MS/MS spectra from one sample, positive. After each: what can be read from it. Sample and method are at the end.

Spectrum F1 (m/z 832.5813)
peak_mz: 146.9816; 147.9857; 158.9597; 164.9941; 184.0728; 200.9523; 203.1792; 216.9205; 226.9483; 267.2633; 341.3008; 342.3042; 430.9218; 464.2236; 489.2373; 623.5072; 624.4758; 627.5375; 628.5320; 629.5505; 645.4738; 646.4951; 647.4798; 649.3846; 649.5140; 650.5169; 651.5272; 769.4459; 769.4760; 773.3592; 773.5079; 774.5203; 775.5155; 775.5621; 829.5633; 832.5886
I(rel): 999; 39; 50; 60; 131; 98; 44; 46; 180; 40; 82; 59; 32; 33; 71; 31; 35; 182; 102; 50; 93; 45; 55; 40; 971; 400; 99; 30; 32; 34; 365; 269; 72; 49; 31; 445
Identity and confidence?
Tentative composition C46H84NNaO8P+. Class: Glycerophospholipids. Observed at 603 s.
Peak assignments: 146.9816 = C2H5NaO4P+ | 203.1792 = C15H23+ | 341.3008 = C21H41O3+ | 489.2373 = C25H39NaO6P+ | 649.3846 = C34H59NaO8P+ (loss of C12H25N) | 773.5079 = C43H75NaO8P+ (loss of C3H9N) | 775.5155 = C43H77NaO8P+ (loss of C3H7N) | 832.5886 = C46H84NNaO8P+ (precursor)

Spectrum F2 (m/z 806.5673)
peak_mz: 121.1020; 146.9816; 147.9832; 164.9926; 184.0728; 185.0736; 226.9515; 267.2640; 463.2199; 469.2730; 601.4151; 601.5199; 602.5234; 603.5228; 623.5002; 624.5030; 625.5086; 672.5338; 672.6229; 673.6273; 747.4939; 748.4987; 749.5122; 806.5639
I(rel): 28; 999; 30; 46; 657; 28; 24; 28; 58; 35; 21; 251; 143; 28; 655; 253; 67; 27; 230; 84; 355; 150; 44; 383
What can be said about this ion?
The ion is C46H81NO8P+. Class: Glycerophospholipids. Observed at 576 s.
Peak assignments: 164.9926 = C4H6O5P+ | 184.0728 = C5H15NO4P+ | 463.2199 = C25H36O6P+ | 601.5199 = C39H69O4+ | 747.4939 = C43H72O8P+ (loss of C3H9N) | 749.5122 = C43H74O8P+ (loss of C3H7N) | 806.5639 = C46H81NO8P+ (precursor)

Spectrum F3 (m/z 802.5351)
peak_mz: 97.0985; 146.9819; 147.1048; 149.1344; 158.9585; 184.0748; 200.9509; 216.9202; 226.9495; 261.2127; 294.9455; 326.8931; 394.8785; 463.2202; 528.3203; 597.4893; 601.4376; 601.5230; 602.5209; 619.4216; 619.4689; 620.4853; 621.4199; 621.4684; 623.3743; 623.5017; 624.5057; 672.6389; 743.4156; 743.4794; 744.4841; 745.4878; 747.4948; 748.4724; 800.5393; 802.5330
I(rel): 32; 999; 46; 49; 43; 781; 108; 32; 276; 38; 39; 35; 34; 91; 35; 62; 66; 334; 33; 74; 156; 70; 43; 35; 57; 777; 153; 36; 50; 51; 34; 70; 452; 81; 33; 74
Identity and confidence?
Tentative composition C46H77NO8P+. Class: Glycerophospholipids. A better scan would help confirm this. Observed at 597 s.
Peak assignments: 184.0748 = C12H10NO+ | 463.2202 = C25H36O6P+ | 601.4376 = C37H62O4P+ | 623.3743 = C34H56O8P+ (loss of C12H21N) | 747.4948 = C43H72O8P+ (loss of C3H5N) | 802.5330 = C46H77NO8P+ (precursor)

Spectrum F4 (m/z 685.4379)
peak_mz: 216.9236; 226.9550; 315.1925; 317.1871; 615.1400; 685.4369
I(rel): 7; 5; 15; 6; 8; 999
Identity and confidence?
The ion is C42H63NaO4P+. Another ion of the same compound would help confirm this. Observed at 588 s.

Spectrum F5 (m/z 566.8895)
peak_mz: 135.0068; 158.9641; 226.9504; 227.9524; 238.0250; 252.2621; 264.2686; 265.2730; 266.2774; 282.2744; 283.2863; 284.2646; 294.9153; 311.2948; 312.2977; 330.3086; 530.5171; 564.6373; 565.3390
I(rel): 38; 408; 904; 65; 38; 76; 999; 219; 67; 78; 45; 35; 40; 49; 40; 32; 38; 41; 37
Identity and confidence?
Likely inorganic or metal-containing ion. A better scan would help confirm this. Observed at 595 s.

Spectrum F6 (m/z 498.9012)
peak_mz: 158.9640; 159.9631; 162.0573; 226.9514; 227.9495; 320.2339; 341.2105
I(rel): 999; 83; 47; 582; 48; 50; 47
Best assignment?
Likely inorganic or metal-containing ion. A better scan would help confirm this. Observed at 599 s.

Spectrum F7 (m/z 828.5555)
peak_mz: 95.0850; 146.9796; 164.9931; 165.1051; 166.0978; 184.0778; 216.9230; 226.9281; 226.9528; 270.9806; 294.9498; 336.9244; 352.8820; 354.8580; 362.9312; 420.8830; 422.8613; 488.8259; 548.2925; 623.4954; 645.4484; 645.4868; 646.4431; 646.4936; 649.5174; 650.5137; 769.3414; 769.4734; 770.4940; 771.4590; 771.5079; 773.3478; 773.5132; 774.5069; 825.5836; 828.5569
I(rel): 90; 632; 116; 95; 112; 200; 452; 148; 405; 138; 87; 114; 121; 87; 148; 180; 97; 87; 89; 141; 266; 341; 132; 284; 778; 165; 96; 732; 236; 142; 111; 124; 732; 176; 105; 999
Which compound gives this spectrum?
The ion is C46H80NNaO8P+. Class: Glycerophospholipids. A better scan would help confirm this. Observed at 597 s.
Peak assignments: 95.0850 = C7H11+ | 769.4734 = C43H71NaO8P+ (loss of C3H9N) | 828.5569 = C46H80NNaO8P+ (precursor)

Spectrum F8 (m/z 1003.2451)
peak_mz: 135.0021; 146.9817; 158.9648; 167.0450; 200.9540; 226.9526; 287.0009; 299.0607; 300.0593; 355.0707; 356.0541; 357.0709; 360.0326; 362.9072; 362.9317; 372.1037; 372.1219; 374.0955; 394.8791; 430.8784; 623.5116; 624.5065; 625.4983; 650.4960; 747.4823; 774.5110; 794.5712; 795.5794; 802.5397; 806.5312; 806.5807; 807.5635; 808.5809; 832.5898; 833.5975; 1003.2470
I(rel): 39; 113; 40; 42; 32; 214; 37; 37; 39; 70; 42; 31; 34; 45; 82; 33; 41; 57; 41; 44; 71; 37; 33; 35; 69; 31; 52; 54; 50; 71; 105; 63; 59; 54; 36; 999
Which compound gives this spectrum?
Likely siloxane background ion. A better scan would help confirm this. Observed at 612 s.

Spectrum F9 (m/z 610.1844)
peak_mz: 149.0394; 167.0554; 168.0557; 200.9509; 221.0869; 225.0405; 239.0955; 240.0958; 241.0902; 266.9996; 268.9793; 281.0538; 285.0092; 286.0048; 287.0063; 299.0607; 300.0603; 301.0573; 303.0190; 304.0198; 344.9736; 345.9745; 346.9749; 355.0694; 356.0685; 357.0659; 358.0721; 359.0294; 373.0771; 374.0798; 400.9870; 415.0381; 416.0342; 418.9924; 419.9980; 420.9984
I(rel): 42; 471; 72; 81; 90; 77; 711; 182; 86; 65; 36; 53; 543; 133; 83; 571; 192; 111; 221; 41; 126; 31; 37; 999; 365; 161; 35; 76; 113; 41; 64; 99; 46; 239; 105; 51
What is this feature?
Likely siloxane background ion. A better scan would help confirm this. Observed at 586 s.

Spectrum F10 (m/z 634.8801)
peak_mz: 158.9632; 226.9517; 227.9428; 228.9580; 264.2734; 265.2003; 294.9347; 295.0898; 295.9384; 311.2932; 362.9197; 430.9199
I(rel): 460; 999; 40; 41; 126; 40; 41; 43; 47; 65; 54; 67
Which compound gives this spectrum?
Likely inorganic or metal-containing ion. Observed at 613 s.

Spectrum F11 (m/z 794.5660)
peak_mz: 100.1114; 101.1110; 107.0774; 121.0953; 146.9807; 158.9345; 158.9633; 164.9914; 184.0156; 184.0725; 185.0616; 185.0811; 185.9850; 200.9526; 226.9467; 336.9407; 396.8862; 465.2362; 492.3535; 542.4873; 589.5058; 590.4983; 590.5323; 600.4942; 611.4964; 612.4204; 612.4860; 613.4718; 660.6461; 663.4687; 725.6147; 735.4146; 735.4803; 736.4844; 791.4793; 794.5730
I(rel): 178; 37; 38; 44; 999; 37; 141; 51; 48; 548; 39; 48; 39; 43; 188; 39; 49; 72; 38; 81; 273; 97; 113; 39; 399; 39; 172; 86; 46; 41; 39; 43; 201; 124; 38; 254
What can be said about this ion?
Tentative composition C45H81NO8P+. Class: Glycerophospholipids. Observed at 593 s.
Peak assignments: 100.1114 = C6H14N+ | 184.0156 = C7H7NO3P+ | 184.0725 = C5H15NO4P+ | 185.0811 = C9H13O4+ | 465.2362 = C25H38O6P+ | 663.4687 = C39H68O6P+ (loss of C6H13NO2) | 736.4844 = C41H71NO8P+ (loss of C4H10) | 794.5730 = C45H81NO8P+ (precursor)

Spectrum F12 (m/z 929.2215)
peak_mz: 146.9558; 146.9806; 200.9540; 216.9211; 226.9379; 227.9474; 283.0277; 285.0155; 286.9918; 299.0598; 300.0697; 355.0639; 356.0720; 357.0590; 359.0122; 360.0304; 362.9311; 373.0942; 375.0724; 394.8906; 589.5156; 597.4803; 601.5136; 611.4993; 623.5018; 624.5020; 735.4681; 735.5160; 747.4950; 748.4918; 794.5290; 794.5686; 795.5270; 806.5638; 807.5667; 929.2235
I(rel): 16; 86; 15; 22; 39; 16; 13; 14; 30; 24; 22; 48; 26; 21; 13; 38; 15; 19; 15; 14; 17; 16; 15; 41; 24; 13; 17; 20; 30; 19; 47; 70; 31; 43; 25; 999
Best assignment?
Likely siloxane background ion. A better scan would help confirm this. Observed at 583 s.

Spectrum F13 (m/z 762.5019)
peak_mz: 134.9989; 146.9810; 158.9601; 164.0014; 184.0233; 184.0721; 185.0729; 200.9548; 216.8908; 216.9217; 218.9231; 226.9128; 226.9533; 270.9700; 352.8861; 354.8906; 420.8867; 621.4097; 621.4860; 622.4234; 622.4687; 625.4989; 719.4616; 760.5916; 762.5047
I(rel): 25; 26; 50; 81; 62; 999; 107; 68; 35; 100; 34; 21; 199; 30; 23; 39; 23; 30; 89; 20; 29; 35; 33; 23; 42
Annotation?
Tentative composition C41H74NNaO8P+. Class: Glycerophospholipids. A better scan would help confirm this. Observed at 615 s.
Peak assignments: 184.0233 = C7H6NO5+ | 200.9548 = C4H3NaO6P+ | 762.5047 = C41H74NNaO8P+ (precursor)

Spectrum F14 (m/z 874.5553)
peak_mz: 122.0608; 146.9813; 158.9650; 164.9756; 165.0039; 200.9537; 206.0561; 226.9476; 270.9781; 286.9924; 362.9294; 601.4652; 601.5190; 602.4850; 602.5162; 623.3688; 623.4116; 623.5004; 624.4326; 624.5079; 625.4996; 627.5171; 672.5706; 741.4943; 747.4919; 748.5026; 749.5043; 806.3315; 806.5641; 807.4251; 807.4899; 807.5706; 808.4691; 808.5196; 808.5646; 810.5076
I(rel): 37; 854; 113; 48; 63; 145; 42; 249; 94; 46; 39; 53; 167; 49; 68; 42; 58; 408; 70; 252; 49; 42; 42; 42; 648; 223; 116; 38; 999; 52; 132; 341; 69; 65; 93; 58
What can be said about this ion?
Tentative composition C47H82NNaO10P+. Another ion of the same compound would help confirm this. Observed at 608 s.
Peak assignments: 146.9813 = C2H5NaO4P+ | 165.0039 = C4H5O7+ | 200.9537 = C4H3NaO6P+

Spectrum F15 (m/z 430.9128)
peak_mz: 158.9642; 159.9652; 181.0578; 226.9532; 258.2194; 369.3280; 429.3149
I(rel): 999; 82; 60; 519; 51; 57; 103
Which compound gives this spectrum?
Likely inorganic or metal-containing ion. Observed at 608 s.

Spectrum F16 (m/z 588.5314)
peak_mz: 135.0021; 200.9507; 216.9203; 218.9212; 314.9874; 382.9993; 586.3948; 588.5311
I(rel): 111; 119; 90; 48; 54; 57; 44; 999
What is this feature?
Tentative composition C38H70NO3+. A better scan would help confirm this. Observed at 595 s.

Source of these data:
Source given for the study: animalia
MS platform: maXis
Preparation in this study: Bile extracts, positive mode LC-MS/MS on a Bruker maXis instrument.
Material: bile
Method: positive mode LC-MS/MS, maXis
Dataset: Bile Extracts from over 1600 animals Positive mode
